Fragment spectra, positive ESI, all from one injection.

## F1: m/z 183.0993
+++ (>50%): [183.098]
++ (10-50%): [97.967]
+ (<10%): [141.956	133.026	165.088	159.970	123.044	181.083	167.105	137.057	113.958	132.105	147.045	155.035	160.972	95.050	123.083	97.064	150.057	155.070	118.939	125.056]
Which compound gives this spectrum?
Best ion formula, uncertain: C10H15O3+. A better scan would help confirm this. It comes off at 1.4 min.

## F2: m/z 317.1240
+++ (>50%): [171.098	149.058 [C9H9O2+ loss of C5H12O6]]
++ (10-50%): [197.079 [C10H13O4+ loss of C4H8O4]	209.081 [C11H13O4+ loss of C3H8O4]	177.090 [C11H13O2+ loss of C3H8O6]	105.032 [C7H5O+]	227.088 [C11H15O5+ loss of C3H6O3]	263.088 [C14H15O5+ loss of 3 H2O]	167.073	251.088 [C13H15O5+ loss of CH6O3]	133.032	194.057]
+ (<10%): [281.104 [C14H17O6+ loss of 2 H2O]	195.099 [C11H15O3+ loss of C3H6O5]	172.100	181.087 [C10H13O3+ loss of C4H8O5]	150.063	182.055	139.035	137.059 [C8H9O2+ loss of C6H12O6]	164.044	249.084]
Annotation?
C14H21O8+; most likely C14H20O8 as [M+H]+. No structure assigned. A better scan would help confirm this. Confidence 0.78. It comes off at 2.1 min.

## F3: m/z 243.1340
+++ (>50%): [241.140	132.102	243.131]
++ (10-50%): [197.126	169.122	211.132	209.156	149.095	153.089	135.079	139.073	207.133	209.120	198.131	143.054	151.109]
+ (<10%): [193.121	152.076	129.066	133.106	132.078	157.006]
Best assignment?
Best ion formula, uncertain: C11H19N2O4+. A better scan would help confirm this. It comes off at 2.4 min.

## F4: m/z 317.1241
+++ (>50%): [171.097	149.058 [C9H9O2+ loss of C5H12O6]]
++ (10-50%): [209.080 [C11H13O4+ loss of C3H8O4]	263.090 [C14H15O5+ loss of 3 H2O]	194.056	197.080 [C10H13O4+ loss of C4H8O4]]
+ (<10%): [150.062	227.089 [C11H15O5+ loss of C3H6O3]	105.032 [C7H5O+]	167.070 [C9H11O3+ loss of C5H10O5]	177.088 [C11H13O2+ loss of C3H8O6]	281.102 [C14H17O6+ loss of 2 H2O]	251.090 [C13H15O5+ loss of CH6O3]	195.064 [C10H11O4+ loss of C4H10O4]	219.103 [C13H15O3+ loss of CH6O5]	159.112	178.095	223.093	198.084	235.093	283.095	172.102]
What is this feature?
C14H21O8+; most likely C14H20O8 as [M+H]+. No structure assigned. A better scan would help confirm this. Confidence 0.78. It comes off at 2.1 min.

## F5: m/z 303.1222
+++ (>50%): [137.059 [C8H9O2+ loss of C9H10O3]]
++ (10-50%): [138.061	122.033	94.042]
+ (<10%): [182.064	181.066	149.063	287.088 [C16H15O5+ loss of CH4]	125.945	285.280	215.067 [C13H11O3+ loss of C4H8O2]	93.033 [C6H5O+]	114.985	235.048	112.085	139.038 [C7H7O3+ loss of C10H12O2]	151.077	222.071	258.056	273.115	288.092	177.089 [C11H13O2+ loss of C6H6O3]]
Identity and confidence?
C17H19O5+; most likely C17H18O5 as [M+H]+. No structure assigned. A better scan would help confirm this. Confidence 0.78. It comes off at 1.9 min.
Possible structures for C17H18O5 [M+H]+ (probability): 0.07 COc1ccc(CCC(=O)c2c(O)cc(C)cc2O)cc1O; 0.03 Griffithane D, COC1=CC(=O)C(CCCc2ccc(O)c(OC)c2)=CC1=O; 0.90 not listed

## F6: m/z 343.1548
+++ (>50%): [163.074 [C10H11O2+ loss of C10H12O3]]
++ (10-50%): [105.032 [C7H5O+]	164.077]
+ (<10%): [106.033	139.911	163.144	183.098	174.138	223.130 [C13H19O3+ loss of C7H4O2]	119.048 [C8H7O+]	136.920	75.084	261.054	341.154	106.064	193.068	275.020	331.080	151.063	205.095	213.127	215.987]
Annotation?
[M+H]+ of C20H22O5; probably Di(propylene glycol) dibenzoate, CC(COCC(C)OC(=O)c1ccccc1)OC(=O)c1ccccc1 or a near isomer. Class: Benzene and substituted derivatives. Confidence 0.80. It comes off at 0.8 min.
Possible structures for C20H22O5 [M+H]+ (probability): 0.29 Di(propylene glycol) dibenzoate, CC(COCC(C)OC(=O)c1ccccc1)OC(=O)c1ccccc1; 0.11 2-(2-benzoyloxypropoxy)propyl benzoate, CC(COC(=O)c1ccccc1)OCC(C)OC(=O)c1ccccc1; 0.10 3-(3-benzoyloxypropoxy)propyl benzoate, O=C(OCCCOCCCOC(=O)c1ccccc1)c1ccccc1; 0.09 2-(1-benzoyloxypropan-2-yloxy)propyl benzoate, CC(COC(=O)c1ccccc1)OC(C)COC(=O)c1ccccc1; 0.41 not listed

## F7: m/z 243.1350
+++ (>50%): [197.127 [C10H17N2O2+ loss of CH2O2]	132.100 [C6H14NO2+ loss of C5H5NO2]]
++ (10-50%): [243.131 [C11H19N2O4+ precursor]	211.127	241.142	198.132	169.119	167.108	125.093	129.064 [C5H9N2O2+ loss of C6H10O2]]
+ (<10%): [95.050 [C6H7O+ loss of C5H12N2O3]	241.106	163.109	193.122	149.097 [C10H13O+ loss of CH6N2O3]	121.102 [C9H13+ loss of C2H6N2O4]	177.062	221.062	123.080 [C8H11O+ loss of C3H8N2O3]	167.037	197.051	111.006 [C5H3O3+ loss of C6H16N2O]]
What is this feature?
C11H19N2O4+; most likely C11H18N2O4 as [M+H]+. No structure assigned. A better scan would help confirm this. Confidence 0.75. It comes off at 2.3 min.
Possible structures for C11H18N2O4 [M+H]+ (probability): 0.24 Pyroglutamylleucine, CC(C)CC(NC(=O)C1CCC(=O)N1)C(=O)O; 0.09 PyroglutamylIsoleucine, CCC(C)C(NC(=O)C1CCC(=O)N1)C(=O)O; 0.67 not listed

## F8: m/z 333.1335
+++ (>50%): [149.058 [C9H9O2+ loss of C9H12O4]	137.058 [C8H9O2+ loss of C10H12O4]	167.069 [C9H11O3+ loss of C9H10O3]	105.033 [C7H5O+]]
++ (10-50%): [188.068	138.061	123.042 [C7H7O2+]	122.036	288.102	106.038	177.070 [C14H9+ loss of C4H12O6]	168.072	303.119 [C17H19O5+ loss of CH2O]	331.204	271.097 [C16H15O4+ loss of C2H6O2]	164.061	184.999	150.062	200.101	272.101	284.103	299.835]
Annotation?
Best ion formula, uncertain: C18H21O6+. Confidence 0.67. It comes off at 2.1 min.

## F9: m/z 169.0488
+++ (>50%): [141.053 [C7H9O3+ loss of CO]	169.049 [C8H9O4+ precursor]]
++ (10-50%): [126.030	109.062	109.027 [C6H5O2+ loss of C2H4O2]	167.069	151.078]
+ (<10%): [110.035	150.989	95.086	97.991	124.078	134.034	139.982	98.056	153.992	111.007 [C5H3O3+ loss of C3H6O]	124.052	149.970	167.106	125.023 [C6H5O3+ loss of C2H4O]	135.081]
Which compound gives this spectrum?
Best ion formula, uncertain: C8H9O4+. Confidence 0.87. It comes off at 1.9 min.
Possible structures for C8H8O4 [M+H]+ (probability): 0.17 2,6-Dimethoxyquinone, COC1=CC(=O)C=C(OC)C1=O; 0.05 (4-methoxy-6-oxocyclohexa-1,3-dien-1-yl) formate, COC1=CC=C(OC=O)C(=O)C1; 0.04 (2-hydroxy-4-methoxyphenyl) formate, COc1ccc(OC=O)c(O)c1; 0.74 not listed

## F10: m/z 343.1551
+++ (>50%): [163.075 [C10H11O2+ loss of C10H12O3]	105.032 [C7H5O+]]
++ (10-50%): [164.078]
+ (<10%): [183.102 [C10H15O3+ loss of C10H8O2]	106.036	221.015	269.088	191.136	226.867	194.976	257.032	153.056	165.090	245.003	252.093	341.116	184.099	185.161	205.095	270.060	299.140	157.084]
Best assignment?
[M+H]+ of C20H22O5; best candidate, uncertain: Di(propylene glycol) dibenzoate, CC(COCC(C)OC(=O)c1ccccc1)OC(=O)c1ccccc1. Class: Benzene and substituted derivatives. A better scan would help confirm this. Confidence 0.53. It comes off at 0.8 min.
Possible structures for C20H22O5 [M+H]+ (probability): 0.53 Di(propylene glycol) dibenzoate, CC(COCC(C)OC(=O)c1ccccc1)OC(=O)c1ccccc1; 0.16 2-(2-benzoyloxypropoxy)propyl benzoate, CC(COC(=O)c1ccccc1)OCC(C)OC(=O)c1ccccc1; 0.05 3-(3-benzoyloxypropoxy)propyl benzoate, O=C(OCCCOCCCOC(=O)c1ccccc1)c1ccccc1; 0.05 2-(1-benzoyloxypropan-2-yloxy)propyl benzoate, CC(COC(=O)c1ccccc1)OC(C)COC(=O)c1ccccc1; 0.21 not listed

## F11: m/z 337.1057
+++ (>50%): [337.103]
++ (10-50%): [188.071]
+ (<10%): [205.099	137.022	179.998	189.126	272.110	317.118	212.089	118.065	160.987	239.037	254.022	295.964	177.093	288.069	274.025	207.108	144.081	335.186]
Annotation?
Best ion formula, uncertain: C18H18NaO5+. Another ion of the same compound would help confirm this. It comes off at 0.8 min.

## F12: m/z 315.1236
+++ (>50%): [149.058 [C9H9O2+ loss of C9H10O3]]
++ (10-50%): [177.089 [C11H13O2+ loss of C7H6O3]	105.033 [C7H5O+ benzoyl]	313.160	157.082	150.062]
+ (<10%): [183.095	170.116	106.037	235.079	149.022 [C8H5O3+ loss of C10H14O2]	158.079	162.056	296.152	116.989	223.083	124.049	249.144	178.095	277.210	291.053]
Identity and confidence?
Likely Diethylene glycol dibenzoate, O=C(OCCOCCOC(=O)c1ccccc1)c1ccccc1 (C18H18O5, [M+H]+). Confidence 0.81. It comes off at 0.9 min.
Possible structures for C18H18O5 [M+H]+ (probability): 0.81 Diethylene glycol dibenzoate, O=C(OCCOCCOC(=O)c1ccccc1)c1ccccc1; 0.19 not listed

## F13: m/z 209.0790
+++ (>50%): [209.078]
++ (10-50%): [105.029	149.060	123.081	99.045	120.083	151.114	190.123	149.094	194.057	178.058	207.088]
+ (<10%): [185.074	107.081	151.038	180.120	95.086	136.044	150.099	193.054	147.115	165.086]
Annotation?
Best ion formula, uncertain: C11H13O4+. A better scan would help confirm this. It comes off at 2.2 min.

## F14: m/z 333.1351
+++ (>50%): [167.069 [C9H11O3+ loss of C9H10O3]	149.058 [C9H9O2+ loss of C9H12O4]	137.058 [C8H9O2+ loss of C10H12O4]]
++ (10-50%): [188.071	150.064	122.034	331.203	168.071	105.032 [C7H5O+]	123.042 [C7H7O2+]	138.062]
+ (<10%): [284.102	181.055	205.091	303.123 [C17H19O5+ loss of CH2O]	225.102	317.089	281.118	151.039 [C8H7O3+ loss of C10H14O3]	243.111	97.064 [C6H9O+]	106.037]
Best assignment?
Best ion formula, uncertain: C18H21O6+. A better scan would help confirm this. Confidence 0.68. It comes off at 2.1 min.

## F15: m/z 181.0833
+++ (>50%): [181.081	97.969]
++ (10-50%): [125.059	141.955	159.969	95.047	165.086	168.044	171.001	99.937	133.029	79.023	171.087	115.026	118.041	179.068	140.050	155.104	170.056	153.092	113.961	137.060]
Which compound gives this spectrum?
Best ion formula, uncertain: C8H14NaO3+. Another ion of the same compound would help confirm this. Much of the strong signal is not assigned to this ion. It comes off at 1.5 min.

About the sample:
Organism or sample type: Homo sapiens
Acquired on: maXis
Sample metadata: material: skin swab
Title: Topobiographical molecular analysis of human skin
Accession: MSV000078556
